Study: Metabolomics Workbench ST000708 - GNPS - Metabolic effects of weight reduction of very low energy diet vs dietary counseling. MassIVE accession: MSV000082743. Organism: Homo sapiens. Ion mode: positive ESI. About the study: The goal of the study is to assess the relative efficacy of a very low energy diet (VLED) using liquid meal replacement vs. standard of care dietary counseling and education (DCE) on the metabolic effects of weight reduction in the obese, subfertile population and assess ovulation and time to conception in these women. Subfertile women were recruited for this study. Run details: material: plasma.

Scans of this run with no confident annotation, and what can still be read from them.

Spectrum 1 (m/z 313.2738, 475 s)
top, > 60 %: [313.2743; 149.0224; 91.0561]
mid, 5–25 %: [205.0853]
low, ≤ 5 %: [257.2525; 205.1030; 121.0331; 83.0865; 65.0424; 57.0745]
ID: Composition C19H37O3+; not identified further. A better scan would help confirm this.

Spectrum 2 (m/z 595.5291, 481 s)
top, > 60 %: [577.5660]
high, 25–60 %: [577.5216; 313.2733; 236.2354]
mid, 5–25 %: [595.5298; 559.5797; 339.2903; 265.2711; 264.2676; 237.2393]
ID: Tentative composition C37H71O5+. Much of the strong signal is not assigned to this ion.

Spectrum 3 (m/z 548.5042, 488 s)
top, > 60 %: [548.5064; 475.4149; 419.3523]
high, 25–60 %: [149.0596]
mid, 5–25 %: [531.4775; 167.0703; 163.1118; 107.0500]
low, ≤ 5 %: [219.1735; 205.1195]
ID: [M+NH4]+ of C35H62O3; probably Irganox 1076, CCCCCCCCCCCCCCCCCCOC(=O)CCc1cc(C(C)(C)C)c(O)c(C(C)(C)C)c1 or a near isomer. Class: Fatty Acyls.
Peaks:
107.0500 C7H7O+
149.0596 C9H9O2+
163.1118 C11H15O+
167.0703 C9H11O3+
419.3523 C27H47O3+ (loss of C8H19N)
475.4149 C31H55O3+ (loss of C4H11N)
531.4775 C35H63O3+ (loss of NH3)
548.5064 precursor
Possible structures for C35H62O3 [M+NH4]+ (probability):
Irganox 1076, CCCCCCCCCCCCCCCCCCOC(=O)CCc1cc(C(C)(C)C)c(O)c(C(C)(C)C)c1, p=0.39
octadecyl 3-(2,3-ditert-butyl-4-hydroxyphenyl)propanoate, CCCCCCCCCCCCCCCCCCOC(=O)CCc1ccc(O)c(C(C)(C)C)c1C(C)(C)C, p=0.03
something else, p=0.58

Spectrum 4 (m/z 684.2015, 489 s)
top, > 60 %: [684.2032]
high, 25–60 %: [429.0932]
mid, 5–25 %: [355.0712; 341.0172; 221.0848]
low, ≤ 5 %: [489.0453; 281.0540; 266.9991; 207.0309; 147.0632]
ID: Reads as siloxane background ion.

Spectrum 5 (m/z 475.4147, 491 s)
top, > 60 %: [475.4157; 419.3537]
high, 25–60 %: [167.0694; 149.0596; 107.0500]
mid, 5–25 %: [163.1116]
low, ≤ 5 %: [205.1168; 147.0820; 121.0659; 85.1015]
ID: [M+H]+ of C31H54O3; a weak lead is octadecyl 3-(3-tert-butyl-4-hydroxyphenyl)propanoate, CCCCCCCCCCCCCCCCCCOC(=O)CCc1ccc(O)c(C(C)(C)C)c1 or something close to it. Class: Fatty Acyls.
Peaks:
107.0500 C7H7O+
149.0596 C9H9O2+
163.1116 C11H15O+
167.0694 C9H11O3+
419.3537 C27H47O3+ (loss of C4H8)
475.4157 precursor
Possible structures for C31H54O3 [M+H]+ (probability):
octadecyl 3-(3-tert-butyl-4-hydroxyphenyl)propanoate, CCCCCCCCCCCCCCCCCCOC(=O)CCc1ccc(O)c(C(C)(C)C)c1, p=0.58
tetradecyl 3-(3,5-ditert-butyl-4-hydroxyphenyl)propanoate, CCCCCCCCCCCCCCOC(=O)CCc1cc(C(C)(C)C)c(O)c(C(C)(C)C)c1, p=0.06
octadecan-2-yl 3-(3-tert-butyl-4-hydroxyphenyl)propanoate, CCCCCCCCCCCCCCCCC(C)OC(=O)CCc1ccc(O)c(C(C)(C)C)c1, p=0.04
octadecyl 3-(2-tert-butyl-4-hydroxyphenyl)propanoate, CCCCCCCCCCCCCCCCCCOC(=O)CCc1ccc(O)cc1C(C)(C)C, p=0.04
something else, p=0.28

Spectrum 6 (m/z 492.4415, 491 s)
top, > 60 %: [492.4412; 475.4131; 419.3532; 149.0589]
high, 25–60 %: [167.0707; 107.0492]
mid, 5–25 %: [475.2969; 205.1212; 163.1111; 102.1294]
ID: [M+NH4]+ of C31H54O3; a weak lead is octadecyl 3-(3-tert-butyl-4-hydroxyphenyl)propanoate, CCCCCCCCCCCCCCCCCCOC(=O)CCc1ccc(O)c(C(C)(C)C)c1 or something close to it. Class: Fatty Acyls.
Peaks:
107.0492 C7H7O+
149.0589 C9H9O2+
163.1111 C11H15O+
167.0707 C9H11O3+
205.1212 C13H17O2+
419.3532 C27H47O3+ (loss of C4H11N)
475.4131 C31H55O3+ (loss of NH3)
492.4412 precursor
Possible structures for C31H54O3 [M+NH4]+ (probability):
octadecyl 3-(3-tert-butyl-4-hydroxyphenyl)propanoate, CCCCCCCCCCCCCCCCCCOC(=O)CCc1ccc(O)c(C(C)(C)C)c1, p=0.54
tetradecyl 3-(3,5-ditert-butyl-4-hydroxyphenyl)propanoate, CCCCCCCCCCCCCCOC(=O)CCc1cc(C(C)(C)C)c(O)c(C(C)(C)C)c1, p=0.10
octadecan-2-yl 3-(3-tert-butyl-4-hydroxyphenyl)propanoate, CCCCCCCCCCCCCCCCC(C)OC(=O)CCc1ccc(O)c(C(C)(C)C)c1, p=0.07
octadecyl 3-(2-tert-butyl-4-hydroxyphenyl)propanoate, CCCCCCCCCCCCCCCCCCOC(=O)CCc1ccc(O)cc1C(C)(C)C, p=0.05
something else, p=0.24

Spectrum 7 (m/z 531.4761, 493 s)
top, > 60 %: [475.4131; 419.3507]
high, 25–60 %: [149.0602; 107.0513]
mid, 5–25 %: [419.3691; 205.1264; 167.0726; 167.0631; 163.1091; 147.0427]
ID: [M+H]+ of C35H62O3; probably Irganox 1076, CCCCCCCCCCCCCCCCCCOC(=O)CCc1cc(C(C)(C)C)c(O)c(C(C)(C)C)c1 or a near isomer. A better scan would help confirm this.
Peaks:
149.0602 C9H9O2+
419.3507 C27H47O3+ (loss of C8H16)
475.4131 C31H55O3+ (loss of C4H8)
Possible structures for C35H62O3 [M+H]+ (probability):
Irganox 1076, CCCCCCCCCCCCCCCCCCOC(=O)CCc1cc(C(C)(C)C)c(O)c(C(C)(C)C)c1, p=0.39
octadecyl 3-(2,6-ditert-butyl-4-hydroxyphenyl)propanoate, CCCCCCCCCCCCCCCCCCOC(=O)CCc1c(C(C)(C)C)cc(O)cc1C(C)(C)C, p=0.06
something else, p=0.55

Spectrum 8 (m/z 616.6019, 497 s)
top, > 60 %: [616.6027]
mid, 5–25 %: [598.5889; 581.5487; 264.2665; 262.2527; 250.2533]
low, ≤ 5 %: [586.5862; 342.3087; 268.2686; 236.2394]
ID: A weak lead: Cer 41:2;O2, C41H79NO3, [M+H-H2O]+. A better scan would help confirm this.
Peaks:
250.2533 C17H32N+
262.2527 C18H32N+
598.5889 C41H76NO+ (loss of H2O)
616.6027 precursor

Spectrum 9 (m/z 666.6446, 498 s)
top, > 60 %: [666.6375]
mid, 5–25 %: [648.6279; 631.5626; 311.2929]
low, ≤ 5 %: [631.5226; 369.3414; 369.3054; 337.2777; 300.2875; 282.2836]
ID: Probably Cer 42:1;O3, C42H83NO4, as [M+H]+. A better scan would help confirm this.
Peaks:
311.2929 C20H39O2+
648.6279 C42H82NO3+ (loss of H2O)
666.6375 precursor

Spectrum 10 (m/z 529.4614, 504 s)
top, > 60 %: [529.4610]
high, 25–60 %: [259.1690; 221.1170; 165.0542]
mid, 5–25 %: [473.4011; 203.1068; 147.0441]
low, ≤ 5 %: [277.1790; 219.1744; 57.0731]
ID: [M+H]+ of C35H60O3; a weak lead is CCCCCCCCCCCCCCCCCCOC(=O)C=Cc1cc(C(C)(C)C)c(O)c(C(C)(C)C)c1 or something close to it. Class: Fatty Acyls.
Peaks:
147.0441 C9H7O2+
165.0542 C9H9O3+
203.1068 C13H15O2+
221.1170 C13H17O3+
259.1690 C17H23O2+
277.1790 C17H25O3+
473.4011 C31H53O3+ (loss of C4H8)
529.4610 precursor
Possible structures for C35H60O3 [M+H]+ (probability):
CCCCCCCCCCCCCCCCCCOC(=O)C=Cc1cc(C(C)(C)C)c(O)c(C(C)(C)C)c1, p=0.69
something else, p=0.31

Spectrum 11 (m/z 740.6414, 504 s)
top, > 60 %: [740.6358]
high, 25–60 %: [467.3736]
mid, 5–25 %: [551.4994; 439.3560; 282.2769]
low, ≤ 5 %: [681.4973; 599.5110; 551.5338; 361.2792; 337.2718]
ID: Tentative composition C44H86NO7+.
Peaks:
337.2718 C21H37O3+
467.3736 C28H51O5+
740.6358 precursor

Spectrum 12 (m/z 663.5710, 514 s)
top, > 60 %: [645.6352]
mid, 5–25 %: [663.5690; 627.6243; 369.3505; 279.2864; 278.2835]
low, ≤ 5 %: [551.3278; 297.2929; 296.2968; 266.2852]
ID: Composition C45H75O3+; not identified further. A better scan would help confirm this. Much of the strong signal is not assigned to this ion.

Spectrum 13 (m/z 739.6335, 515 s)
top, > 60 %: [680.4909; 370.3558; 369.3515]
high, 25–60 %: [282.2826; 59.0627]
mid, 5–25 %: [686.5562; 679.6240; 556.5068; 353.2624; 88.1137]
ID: Tentative composition C47H83N2O4+. This ion alone may not settle the call.
Peaks:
369.3515 C27H45+
556.5068 C37H66NO2+ (loss of C10H17NO2)
679.6240 C46H81NO2+•

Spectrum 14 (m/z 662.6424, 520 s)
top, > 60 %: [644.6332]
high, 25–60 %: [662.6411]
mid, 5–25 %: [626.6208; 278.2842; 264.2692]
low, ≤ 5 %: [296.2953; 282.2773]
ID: A weak lead: Cer 43:2;O2, C43H83NO3, [M+H]+.
Peaks:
264.2692 C18H34N+
278.2842 C19H36N+
626.6208 C43H80NO+ (loss of 2 H2O)
644.6332 C43H82NO2+ (loss of H2O)
662.6411 precursor

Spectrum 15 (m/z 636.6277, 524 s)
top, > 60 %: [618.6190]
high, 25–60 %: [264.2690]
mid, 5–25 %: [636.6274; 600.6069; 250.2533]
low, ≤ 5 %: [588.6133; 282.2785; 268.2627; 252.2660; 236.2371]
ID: A weak lead: Cer 41:1;O2, C41H81NO3, [M+H]+.
Peaks:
250.2533 C17H32N+
264.2690 C18H34N+
600.6069 C41H78NO+ (loss of 2 H2O)
618.6190 C41H80NO2+ (loss of H2O)
636.6274 precursor
